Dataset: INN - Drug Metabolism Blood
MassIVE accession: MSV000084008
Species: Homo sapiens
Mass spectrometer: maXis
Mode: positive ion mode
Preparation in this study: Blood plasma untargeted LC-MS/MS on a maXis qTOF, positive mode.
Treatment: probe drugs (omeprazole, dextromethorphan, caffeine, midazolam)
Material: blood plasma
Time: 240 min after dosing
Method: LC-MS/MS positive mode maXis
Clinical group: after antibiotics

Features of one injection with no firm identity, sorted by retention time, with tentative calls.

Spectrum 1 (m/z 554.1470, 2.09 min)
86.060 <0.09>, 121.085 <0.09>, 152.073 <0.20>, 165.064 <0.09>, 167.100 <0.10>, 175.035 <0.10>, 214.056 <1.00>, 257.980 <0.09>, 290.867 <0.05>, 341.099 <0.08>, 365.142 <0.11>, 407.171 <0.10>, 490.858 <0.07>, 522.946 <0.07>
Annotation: Small ions: 121.085 C5H13O3+, 86.060 C4H8NO+. No formula scored well. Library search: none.

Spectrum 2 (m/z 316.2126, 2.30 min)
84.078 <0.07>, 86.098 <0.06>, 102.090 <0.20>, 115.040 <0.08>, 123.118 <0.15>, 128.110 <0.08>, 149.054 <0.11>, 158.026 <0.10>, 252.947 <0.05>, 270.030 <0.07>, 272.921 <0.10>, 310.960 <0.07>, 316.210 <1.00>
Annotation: Small ions: 123.118 C9H15+, 86.098 C5H12N+. Possible markers: 86.098 (leucine or isoleucine immonium). No formula scored well. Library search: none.

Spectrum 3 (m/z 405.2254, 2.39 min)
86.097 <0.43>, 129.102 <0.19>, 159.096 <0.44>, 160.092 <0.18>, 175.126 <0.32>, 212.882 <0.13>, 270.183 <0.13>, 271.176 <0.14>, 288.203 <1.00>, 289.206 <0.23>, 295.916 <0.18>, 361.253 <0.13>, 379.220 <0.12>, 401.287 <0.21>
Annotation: Small ions: 86.097 C5H12N+. Possible markers: 86.097 (leucine or isoleucine immonium). No formula scored well. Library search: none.

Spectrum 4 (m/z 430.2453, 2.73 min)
121.100 <0.11> = C9H13+, 171.005 <0.11>, 176.092 <0.08> = C7H14NO4+, 215.101 <0.09>, 216.122 <0.47> = C10H18NO4+, 217.124 <0.20>, 244.893 <0.09>, 269.047 <0.08>, 288.955 <0.09>, 302.126 <0.10> = C13H20NO7+, 368.080 <0.07>, 389.096 <0.09>, 390.764 <0.09>, 430.244 <1.00> = C21H36NO8+ precursor
Annotation: [M+H]+ of C21H35NO8; best candidate, uncertain: COC(=O)CCC(=O)OCCN1C(C)(C)CC(OC(=O)CCC(=O)OC)CC1(C)C. Class: Carboxylic acids and derivatives. A better scan would help confirm this.
Chance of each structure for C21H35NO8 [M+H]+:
COC(=O)CCC(=O)OCCN1C(C)(C)CC(OC(=O)CCC(=O)OC)CC1(C)C, p=0.62
something else, p=0.38

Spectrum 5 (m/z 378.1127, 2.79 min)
123.068 <0.07>, 148.072 <0.06> = C4H10N3O3+, 149.072 <0.21> = C8H9N2O+, 152.071 <0.06> = C8H10NO2+, 167.027 <0.05> = C7H7N2OS+, 182.082 <0.05> = C9H12NO3+, 184.094 <0.15>, 230.046 <0.13>, 276.937 <0.05>, 289.071 <0.05>, 314.150 <0.07> = C17H20N3O3+, 315.140 <0.05>, 360.105 <0.05> = C17H18N3O4S+, 378.113 <1.00> = C17H20N3O5S+ precursor
Annotation: Ion C17H20N3O5S+, likely [M+H]+ of C17H19N3O5S; structure open.
Chance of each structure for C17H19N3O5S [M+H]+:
COc1ccc2nc(S(=O)(=O)Cc3ncc(CO)c(OC)c3C)[nH]c2c1, p=0.10
COc1ccc2nc(S(=O)Cc3ncc(CO)c(OC)c3CO)[nH]c2c1 (in silico), p=0.06
COc1ccc2nc(S(=O)Cc3c(CO)c(OC)c(C)c[n+]3[O-])[nH]c2c1 (in silico), p=0.06
COc1ccc2nc(S(=O)Cc3c(C)c(OC)c(CO)c[n+]3[O-])[nH]c2c1 (in silico), p=0.04
something else, p=0.74

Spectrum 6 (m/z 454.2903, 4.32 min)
82.942 <0.10>, 83.021 <0.12>, 188.954 <0.19>, 199.038 <0.10>, 285.226 <0.10>, 313.275 <1.00> = C19H37O3+, 340.831 <0.09>, 366.864 <0.10>, 369.826 <0.11>, 393.247 <0.10>, 410.278 <0.12>, 418.346 <0.16>, 438.283 <0.10>, 454.286 <0.11>
Annotation: Ion formula probably C21H45NO7P+.

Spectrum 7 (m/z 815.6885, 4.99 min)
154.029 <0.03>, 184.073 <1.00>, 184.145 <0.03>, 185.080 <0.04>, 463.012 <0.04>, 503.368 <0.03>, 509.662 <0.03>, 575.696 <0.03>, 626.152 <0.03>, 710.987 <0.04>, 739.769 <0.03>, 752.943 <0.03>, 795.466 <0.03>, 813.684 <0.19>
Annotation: Probably SM 42:2;O2, C47H93N2O6P, as [M+H]+. What was isolated is the M+2 isotope of that ion.

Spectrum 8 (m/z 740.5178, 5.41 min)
204.164 <0.14>, 239.165 <0.10> = C14H23O3+, 258.016 <0.11>, 304.113 <0.12>, 343.105 <0.11>, 455.291 <0.11> = C25H44O5P+, 513.195 <0.12>, 535.378 <0.18> = C28H56O7P+, 567.408 <0.10> = C29H60O8P+, 597.341 <0.18>, 599.502 <1.00> = C39H67O4+, 600.509 <0.70> = C35H71NO4P+, 661.435 <0.12>, 699.072 <0.11>
Annotation: Probably PE 36:4, C41H74NO8P, as [M+H]+.

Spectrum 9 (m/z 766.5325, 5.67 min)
173.131 <0.09> = C13H17+, 184.075 <0.10>, 185.019 <0.10>, 313.267 <0.09>, 333.306 <0.10>, 600.462 <0.10>, 601.315 <0.11>, 623.511 <0.37>, 624.510 <0.22> = C37H71NO4P+, 625.461 <0.09>, 625.518 <1.00> = C41H69O4+, 626.524 <0.52> = C37H73NO4P+, 627.539 <0.16> = C41H71O4+, 766.541 <0.29> = C43H77NO8P+ precursor
Annotation: Ion formula probably C43H77NO8P+. Class: Glycerophospholipids.

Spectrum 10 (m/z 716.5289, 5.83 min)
144.083 <0.08>, 168.130 <0.08>, 184.072 <0.20> = C5H15NO4P+, 226.954 <0.08>, 287.162 <0.07>, 511.335 <0.09> = C25H52O8P+, 515.085 <0.08>, 575.508 <1.00> = C37H67O4+, 576.508 <0.39> = C33H71NO4P+, 577.520 <0.10> = C37H69O4+, 578.510 <0.07>, 661.458 <0.12>, 673.249 <0.11>, 716.521 <0.17> = C39H75NO8P+ precursor
Annotation: Ion formula probably C39H75NO8P+. Class: Glycerophospholipids.

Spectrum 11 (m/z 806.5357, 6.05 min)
86.096 <0.04> = C5H12N+, 184.074 <1.00>, 185.077 <0.05>, 262.024 <0.03>, 468.717 <0.03>, 564.659 <0.04>, 619.470 <0.07>, 620.469 <0.07>, 743.441 <0.03>, 744.492 <0.05> = C43H71NO7P+, 745.454 <0.03>, 802.531 <0.09>, 803.538 <0.10>, 804.545 <0.10>
Annotation: Ion formula probably C45H77NO9P+. Class: Glycerophospholipids.

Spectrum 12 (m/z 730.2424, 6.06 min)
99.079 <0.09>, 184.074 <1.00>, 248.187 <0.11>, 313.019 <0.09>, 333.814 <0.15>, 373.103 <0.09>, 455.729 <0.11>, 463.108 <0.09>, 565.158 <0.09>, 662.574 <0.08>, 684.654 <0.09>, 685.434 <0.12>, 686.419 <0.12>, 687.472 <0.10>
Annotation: Formula candidates: C28H44NO21+ 0.13. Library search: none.

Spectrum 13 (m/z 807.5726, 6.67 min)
121.103 <0.07>, 184.074 <1.00>, 185.078 <0.06>, 226.072 <0.06> = C10H12NO5+, 264.271 <0.14> = C18H34N+, 318.854 <0.07>, 608.598 <0.07>, 621.502 <0.08>, 641.509 <0.13>, 706.991 <0.07>, 736.506 <0.09> = C45H71NO5P+, 740.538 <0.07>, 789.083 <0.06>, 804.531 <0.11>
Annotation: Ion formula probably C45H80N2O8P+. A better scan would help confirm this.

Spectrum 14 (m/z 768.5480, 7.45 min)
81.071 <0.11> = C6H9+, 129.071 <0.15> = C10H9+, 133.988 <0.13>, 184.076 <0.15> = C12H10NO+, 195.118 <0.11> = C15H15+, 221.119 <0.10>, 226.960 <0.12>, 267.269 <0.16> = C18H35O+, 341.305 <0.29> = C21H41O3+, 342.300 <0.11> = C20H40NO3+, 627.536 <1.00> = C41H71O4+, 628.537 <0.44>, 629.538 <0.12>, 768.553 <0.57> = C43H79NO8P+ precursor
Annotation: Ion formula probably C43H79NO8P+. Class: Glycerophospholipids.

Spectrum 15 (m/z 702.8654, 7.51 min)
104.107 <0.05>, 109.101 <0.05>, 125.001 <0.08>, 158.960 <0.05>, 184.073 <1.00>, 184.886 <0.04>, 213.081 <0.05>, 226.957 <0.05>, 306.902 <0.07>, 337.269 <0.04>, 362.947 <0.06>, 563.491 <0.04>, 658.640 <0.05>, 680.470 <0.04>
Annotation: Reads as salt cluster ion (C10H6O16F6Na9+). A better scan would help confirm this.
